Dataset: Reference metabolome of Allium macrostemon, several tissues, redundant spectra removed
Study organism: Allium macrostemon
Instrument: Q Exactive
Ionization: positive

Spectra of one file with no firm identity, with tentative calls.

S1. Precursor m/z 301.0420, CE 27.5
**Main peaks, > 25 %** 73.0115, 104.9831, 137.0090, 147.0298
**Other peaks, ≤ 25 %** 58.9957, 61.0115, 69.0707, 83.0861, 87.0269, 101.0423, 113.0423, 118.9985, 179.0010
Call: Small ions: 83.0861 C6H11+. Ranked ion formulas (unconfirmed): C9H17O7S2+ (score 0.10, explains 65%).

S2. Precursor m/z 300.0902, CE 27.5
**Main peaks, > 25 %** 193.0321 [C10H9O2S+ loss of C3H9NO3]
**Other peaks, ≤ 25 %** 70.0660 [C4H8N+], 136.0620, 137.0598 [C8H9O2+ loss of C5H9NO3S], 149.0058 [C8H5OS+ loss of C5H13NO4], 161.0058 [C9H5OS+ loss of C4H13NO4], 177.0788, 178.0085 [C9H6O2S+•], 181.0323 [C9H9O2S+ loss of C4H9NO3], 282.0795 [C13H16NO4S+ loss of H2O]
Call: Tentative composition C13H18NO5S+. (p = 0.76)

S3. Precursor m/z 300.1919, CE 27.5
**Main peaks, > 25 %** 70.0659 [C4H8N+], 86.0971 [C5H12N+], 112.0219, 116.0710 [C5H10NO2+ loss of C9H16N2O2], 157.1337 [C8H17N2O+ loss of C6H9NO3], 210.0221, 226.0170
**Other peaks, ≤ 25 %** 72.0816 [C4H10N+], 82.0658 [C5H8N+], 84.0815 [C5H10N+], 85.0114, 129.1024 [C6H13N2O+ loss of C8H13NO3], 140.0166, 142.0323, 154.0323, 156.0114, 182.0273, 184.0063, 185.1284 [C9H17N2O2+ loss of C5H9NO2], 252.0327, 254.0494, 282.0436
Call: Tentative composition C14H26N3O4+. Class: Carboxylic acids and derivatives. (p = 0.69).
Chance of each structure for C14H25N3O4 [M+H]+: Leu-Ala-Pro, CC(C)CC(N)C(=O)NC(C)C(=O)N1CCCC1C(=O)O 0.19 | Ile-Ala-Pro, CCC(C)C(N)C(=O)NC(C)C(=O)N1CCCC1C(=O)O 0.11 | Ala-Ile-Pro, CCC(C)C(NC(=O)C(C)N)C(=O)N1CCCC1C(=O)O 0.11 | Ala-Leu-Pro, CC(C)CC(NC(=O)C(C)N)C(=O)N1CCCC1C(=O)O 0.07 | none of these 0.52

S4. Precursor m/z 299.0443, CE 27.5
**Main peaks, > 25 %** 113.0424 [C6H9S+ loss of C4H10O4S2], 129.0371 [C6H9OS+ loss of C4H10O3S2]
**Other peaks, ≤ 25 %** 58.9959 [C2H3S+], 67.0551 [C5H7+], 69.0707 [C5H9+], 72.0816, 79.0550 [C6H7+], 81.0706 [C6H9+], 96.0575, 99.0269 [C5H7S+], 100.0763, 101.0424 [C5H9S+ loss of C5H10O4S2], 114.0508, 130.0451, 131.0527 [C6H11OS+ loss of C4H8O3S2], 193.0354 [C7H13O2S2+ loss of C3H6O2S], 209.0303 [C7H13O3S2+ loss of C3H6OS]
Call: Ion C10H19O4S3+, likely [M+H]+ of C10H18O4S3; structure open. (p = 0.77)

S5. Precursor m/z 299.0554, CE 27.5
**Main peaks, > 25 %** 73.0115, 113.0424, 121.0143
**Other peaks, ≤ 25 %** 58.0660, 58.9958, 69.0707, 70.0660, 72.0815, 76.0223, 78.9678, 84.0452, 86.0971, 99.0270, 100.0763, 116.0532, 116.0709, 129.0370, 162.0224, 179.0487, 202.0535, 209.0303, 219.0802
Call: Small ions: 116.0709 C5H10NO2+, 100.0763 C5H10NO+.

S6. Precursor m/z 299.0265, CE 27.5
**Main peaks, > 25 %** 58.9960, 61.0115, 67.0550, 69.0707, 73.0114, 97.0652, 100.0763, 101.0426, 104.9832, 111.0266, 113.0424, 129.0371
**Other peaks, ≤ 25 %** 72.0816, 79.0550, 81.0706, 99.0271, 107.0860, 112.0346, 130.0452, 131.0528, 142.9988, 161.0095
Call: Small ions: 97.0652 C6H9O+.

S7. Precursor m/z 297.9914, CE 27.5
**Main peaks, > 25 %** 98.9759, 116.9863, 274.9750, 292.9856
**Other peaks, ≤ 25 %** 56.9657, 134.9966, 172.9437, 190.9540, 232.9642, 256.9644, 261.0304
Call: Likely inorganic or metal-containing ion. (p = 0.80)

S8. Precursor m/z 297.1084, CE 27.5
**Main peaks, > 25 %** 85.0403 [C3H5N2O+], 88.0400 [C3H6NO2+], 107.0496 [C7H7O+ loss of C6H10N2O5], 119.0496 [C8H7O+ loss of C5H10N2O5], 123.0445 [C7H7O2+ loss of C6H10N2O4], 135.0476, 136.0620, 136.0757 [C8H10NO+ loss of C5H7NO5], 156.0333, 165.0548 [C9H9O3+ loss of C4H8N2O3], 174.0439, 182.0814 [C9H12NO3+ loss of C4H5NO3], 186.0441, 204.0547, 251.1024 [C12H15N2O4+ loss of CH2O2]
**Other peaks, ≤ 25 %** 84.0816 [C5H10N+], 91.0545 [C7H7+], 137.0599 [C8H9O2+ loss of C5H8N2O4], 147.0442 [C9H7O2+ loss of C4H10N2O4], 216.0662 [C12H10NO3+ loss of CH7NO3], 262.0711 [C13H12NO5+ loss of H2O + NH3], 279.1006
Call: Ion C13H17N2O6+, likely [M+H]+ of C13H16N2O6; structure open. (p = 0.82).
Chance of each structure for C13H16N2O6 [M+H]+: Aspartyltyrosine, NC(CC(=O)O)C(=O)NC(Cc1ccc(O)cc1)C(=O)O 0.31 | NC(CC(=O)NC(Cc1ccc(O)cc1)C(=O)O)C(=O)O 0.09 | none of these 0.60

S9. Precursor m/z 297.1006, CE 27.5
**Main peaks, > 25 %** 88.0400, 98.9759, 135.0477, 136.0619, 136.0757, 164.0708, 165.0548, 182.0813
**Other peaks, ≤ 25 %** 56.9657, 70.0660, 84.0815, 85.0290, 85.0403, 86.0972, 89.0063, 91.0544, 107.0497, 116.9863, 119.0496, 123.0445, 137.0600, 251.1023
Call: Neutral losses: C6H10O5 to 135.0477. Small ions: 137.0600 C8H9O2+, 136.0757 C8H10NO+, 123.0445 C7H7O2+, 107.0497 C7H7O+, 91.0544 C7H7+, 85.0403 C3H5N2O+.

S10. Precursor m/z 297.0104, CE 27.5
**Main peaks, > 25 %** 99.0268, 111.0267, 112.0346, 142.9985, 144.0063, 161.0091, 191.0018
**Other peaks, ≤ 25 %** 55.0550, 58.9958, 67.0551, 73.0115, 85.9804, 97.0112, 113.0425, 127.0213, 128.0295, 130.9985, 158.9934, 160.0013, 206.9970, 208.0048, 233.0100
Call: Ranked ion formulas (unconfirmed): C10H11FKN2O3S+ (score 0.10, explains 78%).

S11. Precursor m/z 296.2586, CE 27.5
**Main peaks, > 25 %** 60.0453, 296.2586 [C18H34NO2+ precursor]
**Other peaks, ≤ 25 %** 55.0552 [C4H7+], 57.0708 [C4H9+], 67.0551 [C5H7+], 69.0708 [C5H9+], 71.0863 [C5H11+], 72.0452, 79.0550 [C6H7+], 81.0707 [C6H9+], 83.0862 [C6H11+], 91.0549 [C7H7+], 93.0705 [C7H9+], 95.0861 [C7H11+], 107.0860 [C8H11+ loss of C10H23NO2], 109.1018 [C8H13+ loss of C10H21NO2], 121.1015 [C9H13+ loss of C9H21NO2], 135.1169 [C10H15+ loss of C8H19NO2], 237.2211 [C16H29O+ loss of C2H5NO], 268.2633 [C17H34NO+ loss of CO], 278.2478 [C18H32NO+ loss of H2O], 279.2312
Call: Tentative composition C18H34NO2+. This spectrum alone may not be enough to confirm it. (p = 0.68)

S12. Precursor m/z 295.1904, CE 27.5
**Main peaks, > 25 %** 81.0707 [C6H9+], 137.0599 [C8H9O2+ loss of C9H18O2], 277.1808 [C17H25O3+ loss of H2O]
**Other peaks, ≤ 25 %** 55.0186 [C3H3O+], 55.0550 [C4H7+], 67.0550 [C5H7+], 69.0706 [C5H9+], 71.0714, 79.0549 [C6H7+], 93.0702 [C7H9+], 95.0862 [C7H11+], 107.0861 [C8H11+ loss of C9H16O4], 109.0653 [C7H9O+ loss of C10H18O3], 109.1014 [C8H13+ loss of C9H14O4], 111.0445 [C6H7O2+ loss of C11H20O2], 119.0862 [C9H11+ loss of C8H16O4], 121.1013 [C9H13+ loss of C8H14O4], 133.1012 [C10H13+ loss of C7H14O4], 161.0961 [C11H13O+ loss of C6H14O3], 203.1796 [C15H23+ loss of C2H4O4], 249.1859 [C16H25O2+ loss of CH2O2], 295.1903 [C17H27O4+ precursor]
Call: Ion C17H27O4+, likely [M+H]+ of C17H26O4; structure open. (p = 0.89)

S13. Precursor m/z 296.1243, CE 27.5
**Main peaks, > 25 %** 84.0815 [C5H10N+], 85.0403 [C3H5N2O+], 87.0560 [C3H7N2O+], 107.0496 [C7H7O+ loss of C6H11N3O4], 119.0495 [C8H7O+ loss of C5H11N3O4], 123.0444 [C7H7O2+ loss of C6H11N3O3], 136.0759 [C8H10NO+ loss of C5H8N2O4], 165.0548 [C9H9O3+ loss of C4H9N3O2], 182.0814 [C9H12NO3+ loss of C4H6N2O2], 198.0551 [C12H8NO2+ loss of CH10N2O3], 216.0657 [C12H10NO3+ loss of CH8N2O2], 237.0873 [C11H13N2O4+ loss of C2H5NO], 262.0712
**Other peaks, ≤ 25 %** 56.9657, 70.0295 [C3H4NO+], 86.0971 [C5H12N+], 91.0548 [C7H7+], 146.0603 [C9H8NO+ loss of C4H10N2O4], 147.0440 [C9H7O2+ loss of C4H11N3O3], 250.1186 [C12H16N3O3+ loss of CH2O2], 261.0870 [C13H13N2O4+ loss of H2O + NH3], 279.0974 [C13H15N2O5+ loss of NH3]
Call: Tentatively Asparaginyl-Tyrosine, NC(=O)CC(N)C(=O)NC(Cc1ccc(O)cc1)C(=O)O or a related isomer (C13H17N3O5, [M+H]+). (p = 0.61).
Chance of each structure for C13H17N3O5 [M+H]+: Asparaginyl-Tyrosine, NC(=O)CC(N)C(=O)NC(Cc1ccc(O)cc1)C(=O)O 0.61 | none of these 0.39

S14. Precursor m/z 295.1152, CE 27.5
**Main peaks, > 25 %** 150.0776 [C6H8N5+ loss of C5H7NO4]
**Other peaks, ≤ 25 %** 86.0971 [C5H12N+], 136.0759 [C8H10NO+ loss of C3H5N5O3]
Call: Tentative composition C11H15N6O4+. (p = 0.56).
Chance of each structure for C11H14N6O4 [M+H]+: CNc1ncnc2c1ncn2C1OC(C(=O)O)C(N)C1O 0.17 | CC(O)C(NC(=O)N(C)c1ncnc2nc[nH]c12)C(=O)O 0.04 | none of these 0.79

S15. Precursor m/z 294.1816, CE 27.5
**Main peaks, > 25 %** 84.0815 [C5H10N+]
**Other peaks, ≤ 25 %** 56.9657, 70.0660 [C4H8N+], 72.0816 [C4H10N+], 84.0451 [C4H6NO+], 86.0971 [C5H12N+], 120.0811 [C8H10N+ loss of C7H14N2O3], 129.1025 [C6H13N2O+ loss of C9H11NO2], 147.1129 [C6H15N2O2+ loss of C9H9NO], 277.1547 [C15H21N2O3+ loss of NH3], 294.1813 [C15H24N3O3+ precursor]
Call: Tentatively Lysylphenylalanine, NCCCCC(N)C(=O)NC(Cc1ccccc1)C(=O)O or a related isomer (C15H23N3O3, [M+H]+). (p = 0.57).
Chance of each structure for C15H23N3O3 [M+H]+: Lysylphenylalanine, NCCCCC(N)C(=O)NC(Cc1ccccc1)C(=O)O 0.57 | phenylalanyllysine, NCCCCC(NC(=O)C(N)Cc1ccccc1)C(=O)O 0.06 | none of these 0.37

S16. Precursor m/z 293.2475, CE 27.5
**Main peaks, > 25 %** 67.0551 [C5H7+], 81.0706 [C6H9+], 95.0861 [C7H11+ loss of C12H22O2], 109.1016 [C8H13+ loss of C11H20O2], 123.1172 [C9H15+ loss of C10H18O2]
**Other peaks, ≤ 25 %** 55.0551 [C4H7+], 69.0706 [C5H9+], 79.0550 [C6H7+], 83.0861 [C6H11+], 91.0547 [C7H7+], 93.0705 [C7H9+], 107.0858 [C8H11+ loss of C11H22O2], 119.0858 [C9H11+ loss of C10H22O2], 121.1017 [C9H13+ loss of C10H20O2], 131.0857 [C10H11+ loss of C9H22O2], 133.1017 [C10H13+ loss of C9H20O2], 135.1171 [C10H15+ loss of C9H18O2], 137.1324 [C10H17+ loss of C9H16O2], 237.1114, 243.2108 [C18H27+ loss of CH6O2], 261.2220 [C18H29O+ loss of CH4O], 293.2478 [C19H33O2+ precursor]
Call: A weak lead: FA 18:3 methyl ester, C19H32O2, [M+H]+. (p = 0.59)

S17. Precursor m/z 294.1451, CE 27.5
**Main peaks, > 25 %** 83.0611 [C4H7N2+], 84.0451 [C4H6NO+], 120.0812 [C8H10N+ loss of C6H10N2O4], 166.0865 [C9H12NO2+ loss of C5H8N2O2], 231.1131 [C13H15N2O2+ loss of CH5NO2], 276.1346 [C14H18N3O3+ loss of H2O]
**Other peaks, ≤ 25 %** 56.0504 [C3H6N+], 70.0660 [C4H8N+], 84.0815 [C5H10N+], 86.0971 [C5H12N+], 101.0715 [C4H9N2O+ loss of C10H11NO3], 186.0917 [C12H12NO+ loss of C2H8N2O3], 230.1286 [C13H16N3O+ loss of CH2O2 + H2O], 277.1183 [C14H17N2O4+ loss of NH3]
Call: Tentatively Gln-Phe, NC(=O)CCC(N)C(=O)NC(Cc1ccccc1)C(=O)O or a related isomer (C14H19N3O4, [M+H]+). Class: Carboxylic acids and derivatives. (p = 0.70).
Chance of each structure for C14H19N3O4 [M+H]+: Gln-Phe, NC(=O)CCC(N)C(=O)NC(Cc1ccccc1)C(=O)O 0.70 | none of these 0.30

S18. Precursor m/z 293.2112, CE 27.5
**Main peaks, > 25 %** 55.0552 [C4H7+], 67.0551 [C5H7+], 81.0706 [C6H9+], 93.0705 [C7H9+], 95.0862 [C7H11+ loss of C11H18O3], 107.0860 [C8H11+ loss of C10H18O3], 121.1015 [C9H13+ loss of C9H16O3], 275.2007 [C18H27O2+ loss of H2O], 293.2113 [C18H29O3+ precursor]
**Other peaks, ≤ 25 %** 69.0708 [C5H9+], 79.0550 [C6H7+], 83.0499 [C5H7O+], 91.0548 [C7H7+], 95.0497 [C6H7O+ loss of C12H22O2], 105.0704 [C8H9+ loss of C10H20O3], 109.1016 [C8H13+ loss of C10H16O3], 119.0859 [C9H11+ loss of C9H18O3], 123.0445 [C7H7O2+ loss of C11H22O], 125.0964 [C8H13O+ loss of C10H16O2], 133.1015 [C10H13+ loss of C8H16O3], 135.0807 [C9H11O+ loss of C9H18O2], 173.1330 [C13H17+ loss of C5H12O3]
Call: Ion C18H29O3+, likely [M+H]+ of C18H28O3; structure open. (p = 0.84)

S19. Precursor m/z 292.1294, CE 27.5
**Main peaks, > 25 %** 60.0453 [C2H6NO+], 146.0602 [C9H8NO+ loss of C5H10N2O3], 188.0708 [C11H10NO2+ loss of C3H8N2O2], 205.0974 [C11H13N2O2+ loss of C3H5NO2]
**Other peaks, ≤ 25 %** 70.0660 [C4H8N+], 83.0134 [C4H3O2+], 84.0815 [C5H10N+], 85.0403 [C3H5N2O+], 86.0971 [C5H12N+], 110.0718 [C5H8N3+ loss of C9H10O4], 115.0504 [C4H7N2O2+ loss of C10H11NO2], 118.0655 [C8H8N+ loss of C6H10N2O4], 120.0812 [C8H10N+ loss of C6H8N2O4], 130.0654 [C9H8N+ loss of C5H10N2O4], 132.0810 [C9H10N+ loss of C5H8N2O4], 144.0809 [C10H10N+ loss of C4H8N2O4], 151.0392 [C8H7O3+ loss of C6H11N3O], 159.0918 [C10H11N2+ loss of C4H7NO4], 170.0600 [C11H8NO+ loss of C3H10N2O3], 213.0393, 246.1242 [C13H16N3O2+ loss of CH2O2], 292.1295 [C14H18N3O4+ precursor]
Call: [M+H]+ of C14H17N3O4; probably NC(CO)C(=O)NC(Cc1c[nH]c2ccccc12)C(=O)O or a near isomer. (p = 0.72).
Chance of each structure for C14H17N3O4 [M+H]+: NC(CO)C(=O)NC(Cc1c[nH]c2ccccc12)C(=O)O 0.72 | none of these 0.28

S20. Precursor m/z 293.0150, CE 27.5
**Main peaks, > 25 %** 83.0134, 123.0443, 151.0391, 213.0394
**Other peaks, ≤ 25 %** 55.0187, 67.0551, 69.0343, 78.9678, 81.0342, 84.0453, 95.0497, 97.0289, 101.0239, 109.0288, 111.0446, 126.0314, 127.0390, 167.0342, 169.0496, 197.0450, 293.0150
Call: Small ions: 127.0390 C6H7O3+, 101.0239 C4H5O3+.
